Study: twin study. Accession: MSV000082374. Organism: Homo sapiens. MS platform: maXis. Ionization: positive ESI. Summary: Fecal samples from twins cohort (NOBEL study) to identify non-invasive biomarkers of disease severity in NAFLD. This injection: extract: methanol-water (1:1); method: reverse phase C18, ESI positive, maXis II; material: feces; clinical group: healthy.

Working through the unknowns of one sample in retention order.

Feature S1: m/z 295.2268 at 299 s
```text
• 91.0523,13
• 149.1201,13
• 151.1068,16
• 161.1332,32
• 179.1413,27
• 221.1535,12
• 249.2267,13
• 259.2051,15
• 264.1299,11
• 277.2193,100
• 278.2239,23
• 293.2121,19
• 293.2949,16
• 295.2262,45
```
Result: Precursor loses 2 H2O to 259.2051. Ion formula C18H31O3+; adduct and structure open. May be an in-source fragment.

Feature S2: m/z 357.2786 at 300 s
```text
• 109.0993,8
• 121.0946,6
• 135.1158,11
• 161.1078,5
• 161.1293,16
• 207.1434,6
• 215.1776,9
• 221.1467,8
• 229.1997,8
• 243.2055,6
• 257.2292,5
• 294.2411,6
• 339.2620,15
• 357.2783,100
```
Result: Best ion formula, uncertain: C24H37O2+.

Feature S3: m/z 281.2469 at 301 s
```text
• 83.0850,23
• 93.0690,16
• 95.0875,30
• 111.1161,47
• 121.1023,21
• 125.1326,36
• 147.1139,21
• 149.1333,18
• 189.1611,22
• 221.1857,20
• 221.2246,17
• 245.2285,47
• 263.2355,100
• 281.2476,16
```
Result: Precursor loses H2O to 263.2355, C2H4O2 to 221.2246. Ion formula C18H33O2+; adduct and structure open.

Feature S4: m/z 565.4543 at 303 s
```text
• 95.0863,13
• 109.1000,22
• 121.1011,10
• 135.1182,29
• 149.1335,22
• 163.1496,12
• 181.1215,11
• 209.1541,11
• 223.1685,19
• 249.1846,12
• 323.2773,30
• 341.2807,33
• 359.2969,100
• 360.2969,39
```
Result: Low-mass fragments fit 121.1011 C9H13+. No confident formula. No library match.

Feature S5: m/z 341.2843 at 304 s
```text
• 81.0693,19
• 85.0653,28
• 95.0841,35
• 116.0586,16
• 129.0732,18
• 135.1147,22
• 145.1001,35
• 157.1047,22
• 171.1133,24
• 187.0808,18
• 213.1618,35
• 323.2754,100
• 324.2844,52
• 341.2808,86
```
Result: Low-mass fragments fit 145.1001 C11H13+, 85.0653 C5H9O+, 81.0693 C6H9+. No confident formula. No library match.

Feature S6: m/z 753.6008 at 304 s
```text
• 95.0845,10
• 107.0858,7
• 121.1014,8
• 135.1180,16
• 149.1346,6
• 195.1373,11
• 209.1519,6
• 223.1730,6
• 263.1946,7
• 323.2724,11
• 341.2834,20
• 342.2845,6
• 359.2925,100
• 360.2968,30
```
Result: Ion formula C48H81O6+; adduct and structure open. This scan alone may not settle the call. Confidence 0.95.

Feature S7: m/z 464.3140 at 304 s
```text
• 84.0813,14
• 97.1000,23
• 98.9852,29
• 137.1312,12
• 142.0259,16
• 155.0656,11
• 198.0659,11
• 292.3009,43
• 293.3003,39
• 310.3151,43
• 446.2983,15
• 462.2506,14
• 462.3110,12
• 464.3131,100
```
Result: Ion formula C23H47NO6P+; adduct and structure open. This scan alone may not settle the call.

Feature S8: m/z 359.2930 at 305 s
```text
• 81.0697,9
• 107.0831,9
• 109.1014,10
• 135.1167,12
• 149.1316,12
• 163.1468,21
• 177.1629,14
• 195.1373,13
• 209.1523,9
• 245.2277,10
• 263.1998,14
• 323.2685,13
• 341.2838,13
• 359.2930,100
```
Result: [M+H-H2O]+ of C24H40O3; best candidate, uncertain: Lithocholic acid, CC(CCC(=O)O)C1CCC2C3CCC4CC(O)CCC4(C)C3CCC12C. Likely class: Steroids and steroid derivatives. Confidence 0.52.
Ranked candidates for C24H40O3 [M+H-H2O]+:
  52% Lithocholic acid, CC(CCC(=O)O)C1CCC2C3CCC4CC(O)CCC4(C)C3CCC12C
  4% CC(CCC(=O)O)C1CCC2C3CCC4(O)CCCCC4(C)C3CCC12C
  4% CC(CCC(=O)O)C1CCC2C3CCC4CCCC(O)C4(C)C3CCC12C
  40% none of these

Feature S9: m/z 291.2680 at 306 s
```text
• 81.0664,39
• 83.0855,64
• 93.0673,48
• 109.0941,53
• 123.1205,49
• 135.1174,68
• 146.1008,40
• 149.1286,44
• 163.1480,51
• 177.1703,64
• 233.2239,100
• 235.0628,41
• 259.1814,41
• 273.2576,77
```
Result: Precursor loses H2O to 273.2576. Low-mass fragments fit 163.1480 C12H19+, 83.0855 C6H11+. No confident formula. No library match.

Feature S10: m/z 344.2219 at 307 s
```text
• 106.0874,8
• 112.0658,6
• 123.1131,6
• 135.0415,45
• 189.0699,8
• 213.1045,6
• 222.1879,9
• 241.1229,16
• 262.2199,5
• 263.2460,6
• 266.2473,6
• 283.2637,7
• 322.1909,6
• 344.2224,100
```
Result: Best ion formula, uncertain: C21H30NO3+.

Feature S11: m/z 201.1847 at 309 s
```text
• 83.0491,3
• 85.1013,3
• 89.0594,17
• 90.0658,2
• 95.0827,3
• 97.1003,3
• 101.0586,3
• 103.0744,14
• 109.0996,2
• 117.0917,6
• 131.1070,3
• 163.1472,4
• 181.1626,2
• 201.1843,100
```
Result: C12H25O2+; most likely C12H24O2 as [M+H]+. No structure assigned. Likely class: Fatty Acyls. Confidence 0.97.
Ranked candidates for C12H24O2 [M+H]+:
  30% Dodecanoic acid, CCCCCCCCCCCC(=O)O
  70% none of these

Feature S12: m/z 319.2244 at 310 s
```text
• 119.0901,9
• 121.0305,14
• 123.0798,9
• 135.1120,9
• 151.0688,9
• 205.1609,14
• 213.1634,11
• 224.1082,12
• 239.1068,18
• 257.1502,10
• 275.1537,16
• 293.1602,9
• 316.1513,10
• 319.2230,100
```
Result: Ion formula C18H32NaO3+; adduct and structure open. This ion alone may not settle the call.

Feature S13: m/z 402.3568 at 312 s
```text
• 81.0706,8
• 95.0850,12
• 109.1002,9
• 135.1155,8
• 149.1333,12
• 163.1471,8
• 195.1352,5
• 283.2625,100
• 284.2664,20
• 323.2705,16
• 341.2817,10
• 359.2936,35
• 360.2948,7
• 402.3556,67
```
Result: Tentatively 2-hexadecanoyloxyethyl-bis(2-hydroxyethyl)-methylazanium, CCCCCCCCCCCCCCCC(=O)OCC[N+](C)(CCO)CCO or a related isomer (C23H48NO4, [M]+). This scan alone may not settle the call. Confidence 0.64.
Ranked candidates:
  64% 2-hexadecanoyloxyethyl-bis(2-hydroxyethyl)-methylazanium, CCCCCCCCCCCCCCCC(=O)OCC[N+](C)(CCO)CCO as [M]+
  3% 2-[2-[2-(methylamino)ethoxy]ethoxy]ethyl hexadecanoate, CCCCCCCCCCCCCCCC(=O)OCCOCCOCCNC as [M+H]+
  33% none of these

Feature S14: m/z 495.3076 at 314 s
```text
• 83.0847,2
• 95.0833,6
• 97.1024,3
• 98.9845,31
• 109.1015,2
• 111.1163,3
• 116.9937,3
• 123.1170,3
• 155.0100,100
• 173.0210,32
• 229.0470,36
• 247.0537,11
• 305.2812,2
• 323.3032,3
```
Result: C24H48O8P+; most likely C24H47O8P as [M+H]+. No structure assigned. Likely class: Glycerophospholipids. Confidence 0.96.

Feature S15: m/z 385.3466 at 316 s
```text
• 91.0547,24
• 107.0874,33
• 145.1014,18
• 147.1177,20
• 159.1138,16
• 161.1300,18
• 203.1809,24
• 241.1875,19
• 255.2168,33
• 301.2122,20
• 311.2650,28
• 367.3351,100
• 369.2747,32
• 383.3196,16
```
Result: Precursor loses H2O to 367.3351. Best ion formula, uncertain: C27H45O+. Much of the strong signal is not assigned to this ion.

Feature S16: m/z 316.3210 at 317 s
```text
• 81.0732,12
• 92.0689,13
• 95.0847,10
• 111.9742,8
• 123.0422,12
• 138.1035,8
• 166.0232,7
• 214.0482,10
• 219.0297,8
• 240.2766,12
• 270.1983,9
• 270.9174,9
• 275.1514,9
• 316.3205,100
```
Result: Best ion formula, uncertain: C19H42NO2+.

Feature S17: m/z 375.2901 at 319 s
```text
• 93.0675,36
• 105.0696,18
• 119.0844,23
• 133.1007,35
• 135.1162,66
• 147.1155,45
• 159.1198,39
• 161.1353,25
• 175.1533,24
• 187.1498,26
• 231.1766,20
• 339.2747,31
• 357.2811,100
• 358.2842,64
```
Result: Ion formula C24H39O3+; adduct and structure open.

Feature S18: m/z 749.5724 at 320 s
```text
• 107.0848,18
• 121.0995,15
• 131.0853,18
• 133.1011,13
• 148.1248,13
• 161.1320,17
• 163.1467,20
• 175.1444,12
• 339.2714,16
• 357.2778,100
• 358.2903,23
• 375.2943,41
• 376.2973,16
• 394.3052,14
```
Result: Best ion formula, uncertain: C48H77O6+. This scan alone may not settle the call. Confidence 0.79.

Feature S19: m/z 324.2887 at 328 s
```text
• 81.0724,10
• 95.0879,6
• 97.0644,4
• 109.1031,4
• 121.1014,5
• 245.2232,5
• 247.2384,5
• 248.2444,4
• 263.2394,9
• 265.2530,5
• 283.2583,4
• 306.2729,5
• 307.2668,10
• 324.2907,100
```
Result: Ion formula C20H38NO2+; adduct and structure open.

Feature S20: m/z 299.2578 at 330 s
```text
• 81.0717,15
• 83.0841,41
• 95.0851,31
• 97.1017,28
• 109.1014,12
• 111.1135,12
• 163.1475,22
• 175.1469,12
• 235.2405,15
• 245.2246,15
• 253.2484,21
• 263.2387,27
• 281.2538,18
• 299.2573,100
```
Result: Precursor loses 3 H2O to 245.2246, CH2O2 + H2O to 235.2405. Ion formula C18H35O3+; adduct and structure open.

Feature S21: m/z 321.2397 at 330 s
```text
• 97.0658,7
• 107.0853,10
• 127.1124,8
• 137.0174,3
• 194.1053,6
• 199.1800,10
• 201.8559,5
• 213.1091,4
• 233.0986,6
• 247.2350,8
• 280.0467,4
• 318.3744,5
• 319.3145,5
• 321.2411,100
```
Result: Best ion formula, uncertain: C20H33O3+. This scan alone may not settle the call.

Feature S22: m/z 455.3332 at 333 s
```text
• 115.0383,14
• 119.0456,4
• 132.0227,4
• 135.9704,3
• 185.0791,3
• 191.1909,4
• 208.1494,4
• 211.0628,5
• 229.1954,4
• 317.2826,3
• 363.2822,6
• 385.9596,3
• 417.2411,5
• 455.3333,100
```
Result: Best ion formula, uncertain: C24H48NaO6+.

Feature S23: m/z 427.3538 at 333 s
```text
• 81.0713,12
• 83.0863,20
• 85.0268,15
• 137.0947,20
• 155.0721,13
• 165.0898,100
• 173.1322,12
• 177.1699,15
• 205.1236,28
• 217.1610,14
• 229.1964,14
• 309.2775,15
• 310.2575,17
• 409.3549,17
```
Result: Best ion formula, uncertain: C29H47O2+. This scan alone may not settle the call.

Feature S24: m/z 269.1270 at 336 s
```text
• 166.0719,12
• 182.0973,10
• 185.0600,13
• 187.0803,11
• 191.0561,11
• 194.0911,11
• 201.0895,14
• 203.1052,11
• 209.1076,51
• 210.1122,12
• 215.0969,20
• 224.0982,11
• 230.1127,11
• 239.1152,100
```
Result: Precursor loses CH2O to 239.1152. Ion formula C16H17N2O2+; adduct and structure open. This scan alone may not settle the call.

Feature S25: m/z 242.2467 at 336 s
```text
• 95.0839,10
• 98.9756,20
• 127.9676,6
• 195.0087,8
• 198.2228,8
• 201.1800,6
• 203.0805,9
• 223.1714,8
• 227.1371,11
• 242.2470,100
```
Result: Best ion formula, uncertain: C15H32NO+. This scan alone may not settle the call.

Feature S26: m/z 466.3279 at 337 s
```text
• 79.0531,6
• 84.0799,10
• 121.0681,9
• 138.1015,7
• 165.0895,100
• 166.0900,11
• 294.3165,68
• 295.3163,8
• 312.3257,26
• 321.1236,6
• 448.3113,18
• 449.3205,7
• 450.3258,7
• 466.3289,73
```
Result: Tentatively the lipid LPE O-18:1 (C23H48NO6P, [M+H]+). Confidence 0.58.

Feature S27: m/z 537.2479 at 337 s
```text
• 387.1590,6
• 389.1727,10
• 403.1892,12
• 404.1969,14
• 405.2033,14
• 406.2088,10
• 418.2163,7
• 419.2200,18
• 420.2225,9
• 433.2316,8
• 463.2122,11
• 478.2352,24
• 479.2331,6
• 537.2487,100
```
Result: Precursor loses C5H8O4 to 405.2033. C32H33N4O4+; most likely C32H32N4O4 as [M+H]+. No structure assigned. Confidence 0.71.
Ranked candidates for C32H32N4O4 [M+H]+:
  17% CCC1=C(C)C2=CC3=NC(=CC4=NC(=CC5=NC(=CC1=N2)C(C)=C5)C(C)=C4CCC(=O)O)C(CCC(=O)O)=C3C
  5% CCC1=C(C)C2=CC3=NC(=CC4=NC(=CC5=NC(=CC1=N2)C(C)=C5CC)C(C)=C4C(=O)O)C(CCC(=O)O)=C3C
  4% CCC1=C(C)C2=CC3=NC(=CC4=NC(=CC5=NC(=CC1=N2)C(C)=C5C(=O)O)C(C)=C4CC)C(CCC(=O)O)=C3C
  74% none of these

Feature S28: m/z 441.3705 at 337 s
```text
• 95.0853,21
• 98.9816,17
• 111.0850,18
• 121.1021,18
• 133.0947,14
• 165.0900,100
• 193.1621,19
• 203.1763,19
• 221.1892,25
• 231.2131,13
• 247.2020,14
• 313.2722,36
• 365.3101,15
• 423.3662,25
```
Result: Ion formula C30H49O2+; adduct and structure open. This scan alone may not settle the call. Much of the strong signal is not assigned to this ion.

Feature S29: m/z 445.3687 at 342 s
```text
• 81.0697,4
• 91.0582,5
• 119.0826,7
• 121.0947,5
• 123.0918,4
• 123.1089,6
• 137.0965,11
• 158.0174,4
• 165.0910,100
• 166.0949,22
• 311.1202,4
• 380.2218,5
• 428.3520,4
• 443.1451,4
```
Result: Best ion formula, uncertain: C29H49O3+. Confidence 0.56.
